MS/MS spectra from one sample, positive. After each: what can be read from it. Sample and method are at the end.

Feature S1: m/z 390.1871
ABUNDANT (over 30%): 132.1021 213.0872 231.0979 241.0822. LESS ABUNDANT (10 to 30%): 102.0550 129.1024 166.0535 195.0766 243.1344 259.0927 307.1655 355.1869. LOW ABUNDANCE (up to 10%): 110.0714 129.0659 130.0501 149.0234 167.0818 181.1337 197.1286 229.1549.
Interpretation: Assigned ions: 241.0822 C10H13N2O5+, 231.0979 C9H15N2O5+, 213.0872 C9H13N2O4+, 132.1021 C6H14NO2+. [M+H]+ of C16H27N3O8; a weak lead is Glu-Ile-Glu, CCC(C)C(NC(=O)C(N)CCC(=O)O)C(=O)NC(CCC(=O)O)C(=O)O or something close to it. tR 1.4 min.

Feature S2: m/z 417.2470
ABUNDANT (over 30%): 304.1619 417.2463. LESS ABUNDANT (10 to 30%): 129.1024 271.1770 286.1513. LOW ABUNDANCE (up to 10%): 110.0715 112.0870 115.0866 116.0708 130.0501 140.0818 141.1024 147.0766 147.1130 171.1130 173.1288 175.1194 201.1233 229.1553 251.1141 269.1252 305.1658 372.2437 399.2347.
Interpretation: Assigned ions: 304.1619 C11H22N5O5+, 286.1513 C11H20N5O4+, 271.1770 C12H23N4O3+, 173.1288 C8H17N2O2+. Best ion formula, uncertain: C17H33N6O6+. tR 1.4 min.

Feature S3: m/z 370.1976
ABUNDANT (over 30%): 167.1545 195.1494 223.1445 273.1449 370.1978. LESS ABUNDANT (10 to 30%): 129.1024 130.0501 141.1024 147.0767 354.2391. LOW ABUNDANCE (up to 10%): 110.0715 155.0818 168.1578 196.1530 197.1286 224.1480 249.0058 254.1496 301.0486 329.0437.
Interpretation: Fragments: 273.1449 C12H21N2O5+, 223.1445 C12H19N2O2+, 195.1494 C11H19N2O+, 167.1545 C10H19N2+, 147.0767 C5H11N2O3+, 130.0501 C5H8NO3+. C17H28N3O6+; most likely C17H27N3O6 as [M+H]+. No structure assigned. tR 1.4 min.

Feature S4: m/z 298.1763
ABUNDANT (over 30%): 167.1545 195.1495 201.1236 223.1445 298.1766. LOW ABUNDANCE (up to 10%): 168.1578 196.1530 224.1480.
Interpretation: Precursor loses C2H5NO2 to 223.1445. Main product ions: 195.1495 C11H19N2O+, 167.1545 C10H19N2+. Best ion formula, uncertain: C14H24N3O4+. tR 1.5 min.

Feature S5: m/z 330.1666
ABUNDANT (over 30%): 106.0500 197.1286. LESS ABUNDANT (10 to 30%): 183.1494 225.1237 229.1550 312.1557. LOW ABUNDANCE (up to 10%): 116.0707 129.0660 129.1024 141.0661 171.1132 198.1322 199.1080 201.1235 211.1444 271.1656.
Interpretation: Precursor loses H2O to 312.1557. Main product ions: 312.1557 C14H22N3O5+, 229.1550 C11H21N2O3+, 225.1237 C11H17N2O3+, 197.1286 C10H17N2O2+, 183.1494 C10H19N2O+, 106.0500 C3H8NO3+. C14H24N3O6+; most likely C14H23N3O6 as [M+H]+. No structure assigned. tR 1.5 min.

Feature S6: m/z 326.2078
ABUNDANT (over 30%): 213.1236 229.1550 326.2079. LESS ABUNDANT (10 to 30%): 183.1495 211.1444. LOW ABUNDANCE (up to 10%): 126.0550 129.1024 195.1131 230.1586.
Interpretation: [M+H]+ of C16H27N3O4; a weak lead is Pro-Pro-Ile, CCC(C)C(NC(=O)C1CCCN1C(=O)C1CCCN1)C(=O)O or something close to it. Likely class: Polypeptides. tR 1.5 min.
Candidates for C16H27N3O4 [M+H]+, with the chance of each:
Pro-Ile-Pro, CCC(C)C(NC(=O)C1CCCN1)C(=O)N1CCCC1C(=O)O (20%)
Pro-Pro-Ile, CCC(C)C(NC(=O)C1CCCN1C(=O)C1CCCN1)C(=O)O (11%)
Pro-Leu-Pro, CC(C)CC(NC(=O)C1CCCN1)C(=O)N1CCCC1C(=O)O (8%)
Pro-Pro-Leu, CC(C)CC(NC(=O)C1CCCN1C(=O)C1CCCN1)C(=O)O (5%)
something else (56%)

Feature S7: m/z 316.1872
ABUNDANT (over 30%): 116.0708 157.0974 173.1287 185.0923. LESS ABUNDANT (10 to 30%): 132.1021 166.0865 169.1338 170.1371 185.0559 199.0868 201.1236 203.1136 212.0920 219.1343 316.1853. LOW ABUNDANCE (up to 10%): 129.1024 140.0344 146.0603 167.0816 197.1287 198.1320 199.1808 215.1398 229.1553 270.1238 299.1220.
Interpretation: Assigned ions: 185.0923 C8H13N2O3+, 173.1287 C8H17N2O2+, 116.0708 C5H10NO2+. [M+H]+ of C14H25N3O5; a weak lead is Leu-Ser-Pro, CC(C)CC(N)C(=O)NC(CO)C(=O)N1CCCC1C(=O)O or something close to it. tR 1.6 min.

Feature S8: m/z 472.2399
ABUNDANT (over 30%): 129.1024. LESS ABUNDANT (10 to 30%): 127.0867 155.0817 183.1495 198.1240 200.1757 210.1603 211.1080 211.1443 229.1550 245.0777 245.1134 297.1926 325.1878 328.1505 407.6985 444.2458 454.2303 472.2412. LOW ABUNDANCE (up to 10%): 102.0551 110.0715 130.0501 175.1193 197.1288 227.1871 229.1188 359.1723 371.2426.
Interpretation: Precursor loses H2O to 454.2303, CO to 444.2458. Best ion formula, uncertain: C20H34N5O8+. This scan alone may not settle the call. tR 1.6 min.

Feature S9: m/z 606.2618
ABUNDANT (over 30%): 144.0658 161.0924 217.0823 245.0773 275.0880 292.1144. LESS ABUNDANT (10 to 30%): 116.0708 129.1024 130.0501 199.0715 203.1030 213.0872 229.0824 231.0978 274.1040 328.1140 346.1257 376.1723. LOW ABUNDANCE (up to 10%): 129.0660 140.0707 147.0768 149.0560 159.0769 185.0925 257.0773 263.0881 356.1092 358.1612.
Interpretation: Main product ions: 245.0773 C9H13N2O6+, 217.0823 C8H13N2O5+, 144.0658 C6H10NO3+. Best ion formula, uncertain: C24H40N5O13+. tR 1.6 min.

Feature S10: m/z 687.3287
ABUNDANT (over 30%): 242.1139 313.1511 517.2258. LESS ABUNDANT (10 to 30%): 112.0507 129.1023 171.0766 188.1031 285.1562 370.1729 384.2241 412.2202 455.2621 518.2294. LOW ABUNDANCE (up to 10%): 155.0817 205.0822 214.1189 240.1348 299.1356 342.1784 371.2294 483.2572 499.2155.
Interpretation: Main product ions: 517.2258 C20H33N6O10+, 370.1729 C15H24N5O6+, 242.1139 C10H16N3O4+, 188.1031 C7H14N3O3+, 171.0766 C7H11N2O3+, 112.0507 C4H6N3O+. C28H47N8O12+; most likely C28H46N8O12 as [M+H]+. No structure assigned. tR 1.6 min.

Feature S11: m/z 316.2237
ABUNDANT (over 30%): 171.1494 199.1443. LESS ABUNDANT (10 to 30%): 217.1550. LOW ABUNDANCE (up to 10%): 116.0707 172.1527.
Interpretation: Fragments: 217.1550 C10H21N2O3+, 199.1443 C10H19N2O2+, 171.1494 C9H19N2O+, 116.0707 C5H10NO2+. Likely CC(C)C(N)C(=O)NC(C(=O)NC(C(=O)O)C(C)C)C(C)C or a close isomer (C15H29N3O4, [M+H]+). tR 1.6 min.
Candidates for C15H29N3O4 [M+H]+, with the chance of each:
CC(C)C(N)C(=O)NC(C(=O)NC(C(=O)O)C(C)C)C(C)C (71%)
something else (29%)

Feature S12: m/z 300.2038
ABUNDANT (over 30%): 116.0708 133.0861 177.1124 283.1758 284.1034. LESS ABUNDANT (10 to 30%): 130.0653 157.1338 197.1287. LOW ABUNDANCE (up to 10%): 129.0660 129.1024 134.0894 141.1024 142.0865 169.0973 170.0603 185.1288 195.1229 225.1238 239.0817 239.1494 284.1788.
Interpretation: Small ions: 169.0973 C8H13N2O2+, 157.1338 C8H17N2O+. tR 1.6 min.

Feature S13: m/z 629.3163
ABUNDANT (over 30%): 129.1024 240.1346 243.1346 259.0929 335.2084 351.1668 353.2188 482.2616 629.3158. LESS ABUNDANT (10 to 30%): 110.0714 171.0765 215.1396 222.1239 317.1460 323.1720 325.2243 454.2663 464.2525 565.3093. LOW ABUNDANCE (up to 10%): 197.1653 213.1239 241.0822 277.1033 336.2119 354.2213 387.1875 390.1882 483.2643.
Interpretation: Peaks explained: 353.2188 C17H29N4O4+, 351.1668 C16H23N4O5+, 335.2084 C17H27N4O3+. C27H45N6O11+; most likely C27H44N6O11 as [M+H]+. No structure assigned. tR 1.7 min.

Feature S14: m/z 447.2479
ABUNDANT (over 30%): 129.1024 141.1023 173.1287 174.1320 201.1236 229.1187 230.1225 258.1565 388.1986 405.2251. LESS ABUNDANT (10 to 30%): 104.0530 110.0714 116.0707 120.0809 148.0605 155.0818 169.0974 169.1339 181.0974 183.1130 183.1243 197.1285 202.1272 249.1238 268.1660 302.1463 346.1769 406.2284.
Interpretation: Small ions: 173.1287 C8H17N2O2+, 169.1339 C9H17N2O+, 169.0974 C8H13N2O2+, 155.0818 C7H11N2O2+, 141.1023 C7H13N2O+, 120.0809 C8H10N+, 116.0707 C5H10NO2+, 110.0714 C5H8N3+. Possible markers: 120.0809 (phenylalanine immonium), 110.0714 (histidine immonium). tR 1.7 min.

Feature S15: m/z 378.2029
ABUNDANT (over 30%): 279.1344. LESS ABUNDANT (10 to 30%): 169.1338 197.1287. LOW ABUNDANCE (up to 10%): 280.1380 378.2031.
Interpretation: Assigned ions: 279.1344 C14H19N2O4+, 197.1287 C10H17N2O2+, 169.1338 C9H17N2O+. [M+H]+ of C19H27N3O5; a weak lead is Val-Pro-Tyr, CC(C)C(N)C(=O)N1CCCC1C(=O)NC(Cc1ccc(O)cc1)C(=O)O or something close to it. Likely class: Carboxylic acids and derivatives. tR 1.7 min.
Candidates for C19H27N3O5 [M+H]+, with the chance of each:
Val-Pro-Tyr, CC(C)C(N)C(=O)N1CCCC1C(=O)NC(Cc1ccc(O)cc1)C(=O)O (64%)
something else (36%)

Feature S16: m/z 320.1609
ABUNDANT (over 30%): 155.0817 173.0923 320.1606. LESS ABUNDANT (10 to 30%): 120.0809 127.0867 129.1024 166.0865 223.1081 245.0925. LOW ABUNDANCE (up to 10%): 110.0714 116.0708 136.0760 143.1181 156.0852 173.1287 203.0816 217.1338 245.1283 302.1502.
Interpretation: Peaks explained: 173.0923 C7H13N2O3+, 155.0817 C7H11N2O2+, 127.0867 C6H11N2O+. [M+H]+ of C16H21N3O4; a weak lead is Pro-Gly-Phe, O=C(CNC(=O)C1CCCN1)NC(Cc1ccccc1)C(=O)O or something close to it. Likely class: Polypeptides. tR 1.8 min.
Candidates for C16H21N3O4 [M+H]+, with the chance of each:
Pro-Gly-Phe, O=C(CNC(=O)C1CCCN1)NC(Cc1ccccc1)C(=O)O (53%)
something else (47%)

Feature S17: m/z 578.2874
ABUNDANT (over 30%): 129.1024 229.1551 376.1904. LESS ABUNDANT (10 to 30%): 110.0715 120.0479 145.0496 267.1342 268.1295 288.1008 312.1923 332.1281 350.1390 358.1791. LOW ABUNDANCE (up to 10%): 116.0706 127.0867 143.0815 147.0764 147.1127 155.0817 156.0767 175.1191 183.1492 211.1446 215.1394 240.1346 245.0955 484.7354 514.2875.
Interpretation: Peaks explained: 376.1904 C16H30N3O5S+, 358.1791 C16H28N3O4S+, 350.1390 C13H24N3O6S+, 332.1281 C13H22N3O5S+, 229.1551 C11H21N2O3+, 120.0479 C4H10NOS+. Best ion formula, uncertain: C24H44N5O9S+. tR 1.8 min.

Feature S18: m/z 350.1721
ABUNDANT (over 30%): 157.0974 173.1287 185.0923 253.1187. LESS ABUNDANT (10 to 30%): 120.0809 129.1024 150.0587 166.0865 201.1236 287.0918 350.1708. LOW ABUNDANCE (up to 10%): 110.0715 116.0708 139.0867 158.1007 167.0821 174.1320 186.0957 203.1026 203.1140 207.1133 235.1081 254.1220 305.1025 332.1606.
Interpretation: Main product ions: 253.1187 C12H17N2O4+, 185.0923 C8H13N2O3+, 173.1287 C8H17N2O2+, 166.0865 C9H12NO2+, 157.0974 C7H13N2O2+, 120.0809 C8H10N+. [M+H]+ of C17H23N3O5; a weak lead is Pro-Ser-Phe, O=C(O)C(Cc1ccccc1)NC(=O)C(CO)NC(=O)C1CCCN1 or something close to it. tR 1.8 min.
Candidates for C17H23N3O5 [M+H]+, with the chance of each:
Pro-Ser-Phe, O=C(O)C(Cc1ccccc1)NC(=O)C(CO)NC(=O)C1CCCN1 (35%)
something else (65%)

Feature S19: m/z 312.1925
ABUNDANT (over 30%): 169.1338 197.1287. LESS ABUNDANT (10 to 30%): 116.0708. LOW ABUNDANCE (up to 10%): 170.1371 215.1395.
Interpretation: Fragment formulas: 215.1395 C10H19N2O3+, 197.1287 C10H17N2O2+, 169.1338 C9H17N2O+, 116.0708 C5H10NO2+. [M+H]+ of C15H25N3O4; a weak lead is Pro-Val-Pro, CC(C)C(NC(=O)C1CCCN1)C(=O)N1CCCC1C(=O)O or something close to it. Likely class: Carboxylic acids and derivatives. tR 1.8 min.
Candidates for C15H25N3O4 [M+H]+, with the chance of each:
Pro-Val-Pro, CC(C)C(NC(=O)C1CCCN1)C(=O)N1CCCC1C(=O)O (30%)
Val-pro-pro, CC(C)C(N)C(=O)N1CCCC1C(=O)N1CCCC1C(=O)O (11%)
something else (59%)

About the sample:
Organism or sample type: Pseudomonas sp. GM18
Instrument: Q Exactive
Run details: material: culture supernatant; extract: methanol-water (1:1); strain: Pseudomonas sp. GM18; method: C18 reverse phase, positive mode, Q Exactive; medium: R2A
Title: Populus trees 153 microbial isolates
